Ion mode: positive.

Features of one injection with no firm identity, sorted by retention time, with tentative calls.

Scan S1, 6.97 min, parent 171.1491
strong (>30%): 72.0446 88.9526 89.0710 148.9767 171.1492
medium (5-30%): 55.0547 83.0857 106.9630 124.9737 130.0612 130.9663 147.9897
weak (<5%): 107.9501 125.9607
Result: Likely formula C9H18N2O ([M+H]+, ion C9H19N2O+).

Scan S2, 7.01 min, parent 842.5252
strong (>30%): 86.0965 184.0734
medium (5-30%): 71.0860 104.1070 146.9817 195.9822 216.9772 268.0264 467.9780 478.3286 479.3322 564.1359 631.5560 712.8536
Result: No formula scored well. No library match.

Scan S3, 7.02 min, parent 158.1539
strong (>30%): 102.0913 [C5H12NO+] 158.1540 [C9H20NO+ precursor]
medium (5-30%): 55.9349 57.0703 [C4H9+] 90.9766 117.9596 128.9506
weak (<5%): 88.9682 125.0025 125.9607 135.9452 135.9700 146.9615 153.9558
Result: Likely formula C9H19NO ([M+H]+, ion C9H20NO+). (p = 0.88).
Structure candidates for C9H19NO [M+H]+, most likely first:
- 3-methyl-N-(2-methylpropyl)butanamide, CC(C)CNC(=O)CC(C)C 0.06
- N-(2-methylpropyl)pentanamide, CCCCC(=O)NCC(C)C 0.06
- N,N-dibutylformamide, CCCCN(C=O)CCCC 0.05
- none of these 0.83

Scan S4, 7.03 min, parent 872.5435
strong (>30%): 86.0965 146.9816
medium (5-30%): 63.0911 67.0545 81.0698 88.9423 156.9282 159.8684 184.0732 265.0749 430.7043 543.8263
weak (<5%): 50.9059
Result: No formula scored well. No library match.

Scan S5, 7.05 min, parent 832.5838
strong (>30%): 86.0965 [C5H12N+] 146.9818 [C2H5NaO4P+] 184.0734
medium (5-30%): 57.0704 [C4H9+] 71.0733 71.0857 [C5H11+] 81.0699 [C6H9+] 91.0541 [C7H7+] 95.0855 [C7H11+] 124.9997 341.3060 [C21H41O3+] 649.5143
weak (<5%): 67.0546 119.0856
Result: Tentative composition C46H84NNaO8P+. Likely class: Glycerophospholipids. (p = 0.85)

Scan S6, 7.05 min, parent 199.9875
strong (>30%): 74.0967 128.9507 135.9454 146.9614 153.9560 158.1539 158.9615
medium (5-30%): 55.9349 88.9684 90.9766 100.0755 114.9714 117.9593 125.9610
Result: Probably not a sample metabolite as such: iron adduct ion, FeC5H8N2O3+. (p = 0.93)

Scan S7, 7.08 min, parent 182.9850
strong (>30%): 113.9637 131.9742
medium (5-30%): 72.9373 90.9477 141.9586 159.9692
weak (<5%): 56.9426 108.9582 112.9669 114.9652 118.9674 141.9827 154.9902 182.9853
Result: Likely inorganic or metal-containing ion. (p = 0.80)

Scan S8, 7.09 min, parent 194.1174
strong (>30%): 135.0440 [C8H7O2+] 194.1176 [C11H16NO2+ precursor]
medium (5-30%): 58.0656 [C3H8N+]
weak (<5%): 59.0735 89.0598 107.0490 [C7H7O+] 136.0472 149.0599
Result: [M]+ of C11H16NO2; best candidate, uncertain: (4-carboxyphenyl)methyl-trimethylazanium, C[N+](C)(C)Cc1ccc(C(=O)O)cc1. (p = 0.58).
Structure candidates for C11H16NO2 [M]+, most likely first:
- (4-carboxyphenyl)methyl-trimethylazanium, C[N+](C)(C)Cc1ccc(C(=O)O)cc1 0.58
- (3-carboxyphenyl)methyl-trimethylazanium, C[N+](C)(C)Cc1cccc(C(=O)O)c1 0.06
- none of these 0.36

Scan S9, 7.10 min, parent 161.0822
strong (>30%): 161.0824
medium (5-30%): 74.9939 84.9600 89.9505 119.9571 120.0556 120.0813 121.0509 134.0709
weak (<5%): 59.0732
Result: Tentative composition C8H9N4+.

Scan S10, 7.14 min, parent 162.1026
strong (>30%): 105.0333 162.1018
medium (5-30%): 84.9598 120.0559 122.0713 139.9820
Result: Tentative composition C9H12N3+. This scan alone may not settle the call.

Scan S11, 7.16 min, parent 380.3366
strong (>30%): 89.0597 133.0858 195.1227 [C8H19O5+] 363.3117 [C20H43O5+]
medium (5-30%): 57.0703 [C4H9+] 71.0858 [C5H11+] 85.1012 [C6H13+] 107.0700 [C4H11O3+] 177.1122
weak (<5%): 90.9767 112.8905 151.0967 [C6H15O4+] 185.8084 364.3131
Result: Tentatively 3,6,9,12-Tetraoxatetracosan-1-ol, CCCCCCCCCCCCOCCOCCOCCOCCO or a related isomer (C20H42O5, [M+NH4]+). Likely class: Organooxygen compounds. (p = 0.65).
Structure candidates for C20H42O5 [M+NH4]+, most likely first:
- 3,6,9,12-Tetraoxatetracosan-1-ol, CCCCCCCCCCCCOCCOCCOCCOCCO 0.65
- 2-[2-[2-[2-(5-methylundecoxy)ethoxy]ethoxy]ethoxy]ethanol, CCCCCCC(C)CCCCOCCOCCOCCOCCO 0.05
- none of these 0.30

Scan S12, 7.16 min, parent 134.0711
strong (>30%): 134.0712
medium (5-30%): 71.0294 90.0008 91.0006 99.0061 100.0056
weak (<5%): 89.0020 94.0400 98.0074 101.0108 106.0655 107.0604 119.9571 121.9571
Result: Ion formula C7H8N3+; adduct and structure open. This scan alone may not settle the call.

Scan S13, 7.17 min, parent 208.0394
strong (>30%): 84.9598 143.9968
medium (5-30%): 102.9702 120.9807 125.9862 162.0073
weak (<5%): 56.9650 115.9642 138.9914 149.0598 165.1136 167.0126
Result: Probably not a sample metabolite as such: calcium adduct ion, CaC7H10N3O2+. (p = 0.80)

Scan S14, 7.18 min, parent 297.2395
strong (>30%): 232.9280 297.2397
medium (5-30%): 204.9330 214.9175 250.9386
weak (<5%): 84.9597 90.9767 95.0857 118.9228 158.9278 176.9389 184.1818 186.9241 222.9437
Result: Likely inorganic or metal-containing ion. (p = 0.80)

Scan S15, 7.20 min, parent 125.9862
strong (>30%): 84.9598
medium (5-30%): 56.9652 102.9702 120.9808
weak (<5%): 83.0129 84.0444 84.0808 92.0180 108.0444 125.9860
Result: Probably not a sample metabolite as such: calcium adduct ion, CaC3H4NO2+. (p = 0.65)

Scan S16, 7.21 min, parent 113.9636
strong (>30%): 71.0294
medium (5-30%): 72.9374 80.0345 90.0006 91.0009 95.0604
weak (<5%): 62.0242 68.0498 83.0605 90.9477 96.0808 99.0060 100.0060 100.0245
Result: Probably not a sample metabolite as such: iron adduct ion, FeC2H4NO+. This scan alone may not settle the call. (p = 0.95)

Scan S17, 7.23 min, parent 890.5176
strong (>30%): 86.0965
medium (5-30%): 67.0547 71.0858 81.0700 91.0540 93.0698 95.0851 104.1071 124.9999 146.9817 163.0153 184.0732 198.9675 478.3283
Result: No formula scored well. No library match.

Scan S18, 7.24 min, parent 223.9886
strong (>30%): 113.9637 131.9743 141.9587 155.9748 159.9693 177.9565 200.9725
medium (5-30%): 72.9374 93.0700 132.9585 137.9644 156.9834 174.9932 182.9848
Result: Likely inorganic or metal-containing ion. (p = 0.80)

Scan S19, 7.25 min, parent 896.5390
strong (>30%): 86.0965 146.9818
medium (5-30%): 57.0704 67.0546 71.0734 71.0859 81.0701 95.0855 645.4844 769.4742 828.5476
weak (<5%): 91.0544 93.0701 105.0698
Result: No formula scored well. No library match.

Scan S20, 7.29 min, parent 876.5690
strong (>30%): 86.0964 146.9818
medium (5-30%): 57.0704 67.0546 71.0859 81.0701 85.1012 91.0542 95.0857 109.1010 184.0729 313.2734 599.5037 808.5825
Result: No formula scored well. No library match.

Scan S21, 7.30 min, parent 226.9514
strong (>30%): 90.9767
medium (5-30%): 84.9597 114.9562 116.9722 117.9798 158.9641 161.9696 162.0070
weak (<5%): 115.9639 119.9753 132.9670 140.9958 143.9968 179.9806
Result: Likely inorganic or metal-containing ion. (p = 0.80)

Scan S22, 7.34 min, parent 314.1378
strong (>30%): 268.0966 [C16H14NO3+] 286.1069 [C16H16NO4+]
medium (5-30%): 149.0594 [C9H9O2+] 269.1003 287.1102
weak (<5%): 84.9599 124.0330 138.8540 194.9113 212.1062 212.9224 268.9112 279.2296 297.2410
Result: Likely Coumarin 314, CCOC(=O)c1cc2cc3c4c(c2oc1=O)CCCN4CCC3 or a close isomer (C18H19NO4, [M+H]+). (p = 0.83).
Structure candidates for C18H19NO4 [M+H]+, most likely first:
- Coumarin 314, CCOC(=O)c1cc2cc3c4c(c2oc1=O)CCCN4CCC3 0.47
- none of these 0.53

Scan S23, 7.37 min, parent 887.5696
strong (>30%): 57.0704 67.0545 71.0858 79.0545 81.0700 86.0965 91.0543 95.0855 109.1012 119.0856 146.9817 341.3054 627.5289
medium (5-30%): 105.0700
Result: No formula scored well. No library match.

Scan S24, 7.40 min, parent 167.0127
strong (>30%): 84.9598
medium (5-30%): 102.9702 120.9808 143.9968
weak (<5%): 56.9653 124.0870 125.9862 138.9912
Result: Likely inorganic or metal-containing ion. (p = 0.80)

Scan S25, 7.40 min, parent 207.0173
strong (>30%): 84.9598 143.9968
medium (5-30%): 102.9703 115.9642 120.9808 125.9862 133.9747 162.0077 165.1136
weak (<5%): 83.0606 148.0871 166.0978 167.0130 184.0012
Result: Likely inorganic or metal-containing ion. (p = 0.80)

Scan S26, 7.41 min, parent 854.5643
strong (>30%): 86.0966 [C5H12N+] 146.9818 [C2H5NaO4P+] 184.0733
medium (5-30%): 57.0705 [C4H9+] 83.0857 [C6H11+] 95.0856 [C7H11+] 215.2481 218.0196 [C5H10NNaO5P+] 349.9981 395.7282 421.2128 497.7209 577.5233 671.5023
Result: Tentative composition C48H82NNaO8P+. (p = 0.81)

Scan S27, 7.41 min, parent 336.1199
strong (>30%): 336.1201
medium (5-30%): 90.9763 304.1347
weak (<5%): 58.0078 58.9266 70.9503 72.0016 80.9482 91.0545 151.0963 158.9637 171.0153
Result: Ion formula C18H19NNaO4+; adduct and structure open. Another ion of the same compound would help confirm this.

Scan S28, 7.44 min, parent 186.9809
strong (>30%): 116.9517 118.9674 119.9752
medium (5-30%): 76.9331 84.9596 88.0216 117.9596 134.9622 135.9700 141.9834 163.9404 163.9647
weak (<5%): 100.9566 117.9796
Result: Likely inorganic or metal-containing ion. (p = 0.80)

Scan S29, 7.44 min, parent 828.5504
strong (>30%): 86.0965 [C5H12N+] 146.9818 [C2H5NaO4P+]
medium (5-30%): 57.0703 [C4H9+] 67.0546 [C5H7+] 71.0732 71.0858 [C5H11+] 79.0544 [C6H7+] 81.0700 [C6H9+] 91.0542 [C7H7+] 95.0855 [C7H11+] 645.4855 646.4892 769.4774 [C43H71NaO8P+]
weak (<5%): 93.0699 [C7H9+]
Result: Likely formula C46H80NO8P ([M+Na]+, ion C46H80NNaO8P+). Likely class: Glycerophospholipids. (p = 0.83)
